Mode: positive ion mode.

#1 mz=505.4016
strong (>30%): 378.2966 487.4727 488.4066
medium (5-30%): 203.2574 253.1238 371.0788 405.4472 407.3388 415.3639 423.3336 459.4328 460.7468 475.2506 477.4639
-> Tentative composition C30H53N2O4+. A better scan would help confirm this. Much of the strong signal is not assigned to this ion. Eluted at 934 s.

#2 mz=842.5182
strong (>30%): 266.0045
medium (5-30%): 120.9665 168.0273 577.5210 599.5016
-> Tentative composition C42H78NNaO12P+. Confidence 0.57. Eluted at 935 s.
Peak formulas, by exact mass: m/z 168.0273 C5H7NNaO4+; m/z 266.0045 C5H10NNaO8P+; m/z 599.5016 C37H68NaO4+

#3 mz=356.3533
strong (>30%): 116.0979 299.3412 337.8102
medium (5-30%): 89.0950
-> Ion formula C22H46NO2+; adduct and structure open. Much of the strong signal is not assigned to this ion. Eluted at 937 s.

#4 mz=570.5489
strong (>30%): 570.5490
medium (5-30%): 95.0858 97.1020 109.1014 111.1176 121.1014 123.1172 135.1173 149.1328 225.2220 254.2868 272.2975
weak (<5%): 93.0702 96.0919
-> Small ions: 149.1328 C11H17+, 135.1173 C10H15+, 123.1172 C9H15+, 121.1014 C9H13+, 111.1176 C8H15+, 109.1014 C8H13+, 97.1020 C7H13+, 95.0858 C7H11+, 93.0702 C7H9+. Eluted at 937 s.

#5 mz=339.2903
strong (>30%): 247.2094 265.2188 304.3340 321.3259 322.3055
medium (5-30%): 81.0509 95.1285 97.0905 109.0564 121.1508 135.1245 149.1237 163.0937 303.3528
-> Ion formula C21H39O3+; adduct and structure open. A better scan would help confirm this. Much of the strong signal is not assigned to this ion. Eluted at 938 s.

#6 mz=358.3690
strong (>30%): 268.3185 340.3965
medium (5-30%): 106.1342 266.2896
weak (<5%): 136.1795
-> Tentative composition C22H48NO2+. Much of the strong signal is not assigned to this ion. Eluted at 939 s.

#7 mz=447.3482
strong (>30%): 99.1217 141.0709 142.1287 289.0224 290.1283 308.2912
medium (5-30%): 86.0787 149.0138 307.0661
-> Tentative composition C28H47O4+. Much of the strong signal is not assigned to this ion. Eluted at 940 s.

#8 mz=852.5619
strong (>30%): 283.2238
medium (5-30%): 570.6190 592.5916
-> Tentative composition C43H83NO13P+. Much of the strong signal is not assigned to this ion. Eluted at 942 s.

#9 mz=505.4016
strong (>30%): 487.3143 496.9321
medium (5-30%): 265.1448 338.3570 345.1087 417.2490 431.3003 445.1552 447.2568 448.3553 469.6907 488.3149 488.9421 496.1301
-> Tentative composition C30H53N2O4+. A better scan would help confirm this. Much of the strong signal is not assigned to this ion. Eluted at 944 s.

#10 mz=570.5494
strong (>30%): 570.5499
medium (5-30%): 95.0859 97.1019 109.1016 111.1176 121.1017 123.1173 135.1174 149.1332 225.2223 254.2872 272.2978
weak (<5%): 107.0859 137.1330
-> Small ions: 149.1332 C11H17+, 137.1330 C10H17+, 135.1174 C10H15+, 123.1173 C9H15+, 121.1017 C9H13+, 111.1176 C8H15+, 109.1016 C8H13+, 107.0859 C8H11+, 97.1019 C7H13+, 95.0859 C7H11+. Eluted at 946 s.

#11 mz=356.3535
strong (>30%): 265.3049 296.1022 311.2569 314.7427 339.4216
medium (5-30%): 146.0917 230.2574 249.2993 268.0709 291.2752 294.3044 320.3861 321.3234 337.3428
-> Ion formula C22H46NO2+; adduct and structure open. Much of the strong signal is not assigned to this ion. Eluted at 947 s.

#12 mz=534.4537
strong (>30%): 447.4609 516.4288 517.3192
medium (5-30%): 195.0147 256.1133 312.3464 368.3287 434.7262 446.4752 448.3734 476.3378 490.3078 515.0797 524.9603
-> Tentative composition C33H60NO4+. Much of the strong signal is not assigned to this ion. Eluted at 947 s.

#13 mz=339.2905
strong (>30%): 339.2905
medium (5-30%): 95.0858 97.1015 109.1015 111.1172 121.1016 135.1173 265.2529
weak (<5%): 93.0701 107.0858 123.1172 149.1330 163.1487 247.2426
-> Likely formula C21H40O4 ([M+H-H2O]+, ion C21H39O3+). Confidence 0.84. Eluted at 947 s.
Peak formulas, by exact mass: m/z 93.0701 C7H9+; m/z 95.0858 C7H11+; m/z 97.1015 C7H13+; m/z 107.0858 C8H11+; m/z 109.1015 C8H13+; m/z 111.1172 C8H15+; m/z 121.1016 C9H13+; m/z 123.1172 C9H15+; m/z 135.1173 C10H15+; m/z 149.1330 C11H17+; m/z 163.1487 C12H19+; m/z 247.2426 C18H31+ (C3H8O3 lost); m/z 265.2529 C18H33O+ (C3H6O2 lost); m/z 339.2905 C21H39O3+ (precursor)

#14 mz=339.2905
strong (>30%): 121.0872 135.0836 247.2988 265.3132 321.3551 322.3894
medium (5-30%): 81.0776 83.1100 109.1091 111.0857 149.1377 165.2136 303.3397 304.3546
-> Tentative composition C21H39O3+. A better scan would help confirm this. Much of the strong signal is not assigned to this ion. Eluted at 948 s.

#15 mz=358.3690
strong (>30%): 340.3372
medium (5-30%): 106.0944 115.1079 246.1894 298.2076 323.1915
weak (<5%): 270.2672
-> Tentative composition C22H48NO2+. Eluted at 949 s.

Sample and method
Organism or sample type: Homo sapiens
MS platform: LTQ Orbitrap Velos
Time: 48 h
Strain: HEK293T
Treatment: viral protein S plasmid
Material: cells
Title: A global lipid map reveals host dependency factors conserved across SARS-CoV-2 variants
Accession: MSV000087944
